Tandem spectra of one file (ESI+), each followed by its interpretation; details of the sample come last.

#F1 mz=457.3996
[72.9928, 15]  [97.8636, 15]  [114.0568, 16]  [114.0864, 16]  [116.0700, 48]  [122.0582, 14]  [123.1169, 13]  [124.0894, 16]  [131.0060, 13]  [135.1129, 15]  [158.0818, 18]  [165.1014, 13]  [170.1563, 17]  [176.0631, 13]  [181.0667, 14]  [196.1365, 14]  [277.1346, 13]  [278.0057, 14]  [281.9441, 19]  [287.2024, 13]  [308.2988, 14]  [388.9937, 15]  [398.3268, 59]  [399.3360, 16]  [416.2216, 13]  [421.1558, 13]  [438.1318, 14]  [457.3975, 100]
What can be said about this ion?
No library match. No confident formula. Mass differences fit C3H9N to 398.3268. Small ions: 123.1169 C9H15+, 116.0700 C5H10NO2+, 72.9928 C2HO3+. RT 6.7 min.

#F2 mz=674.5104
[85.0081, 14]  [91.0238, 14]  [107.0902, 13]  [109.1018, 23][C8H13+]  [111.0765, 13]  [125.1292, 14]  [163.1455, 22]  [164.0080, 13]  [199.0427, 14]  [205.2067, 15]  [247.2460, 15]  [251.2349, 30][C17H31O+]  [252.2638, 26]  [266.2823, 27][C18H36N+]  [299.2584, 14][C18H35O3+]  [310.6770, 14]  [311.2585, 14][C19H35O3+]  [312.2895, 14][C19H38NO2+]  [325.2746, 100][C20H37O3+]  [326.3253, 13]  [350.2419, 19][C17H37NO4P+]  [390.0374, 14]  [533.4903, 15][C35H65O3+]  [534.4830, 24][C34H64NO3+]  [536.5048, 85][C34H66NO3+]  [536.5774, 31]  [537.4908, 34]  [671.2675, 14]
Identity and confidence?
Best ion formula, uncertain: C37H73NO7P+. RT 8.2 min.

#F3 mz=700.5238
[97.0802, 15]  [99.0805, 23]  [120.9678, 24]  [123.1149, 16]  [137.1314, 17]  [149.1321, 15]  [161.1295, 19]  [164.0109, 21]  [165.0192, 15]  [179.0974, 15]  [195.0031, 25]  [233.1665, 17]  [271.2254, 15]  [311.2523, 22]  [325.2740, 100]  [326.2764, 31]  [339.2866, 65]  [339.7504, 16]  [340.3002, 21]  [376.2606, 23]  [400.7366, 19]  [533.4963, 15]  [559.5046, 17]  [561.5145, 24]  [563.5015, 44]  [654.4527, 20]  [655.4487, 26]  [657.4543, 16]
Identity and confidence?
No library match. No confident formula. Mass differences fit C2H8NO4P to 559.5046. Small ions: 149.1321 C11H17+. RT 8.8 min.

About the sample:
Study organism: Homo sapiens
MS platform: maXis
Preparation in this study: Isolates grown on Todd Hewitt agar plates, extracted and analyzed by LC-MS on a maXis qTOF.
Medium: Todd Hewitt agar
Material: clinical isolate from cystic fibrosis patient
Title: CF Strains Todd Hewitt Agar
Accession: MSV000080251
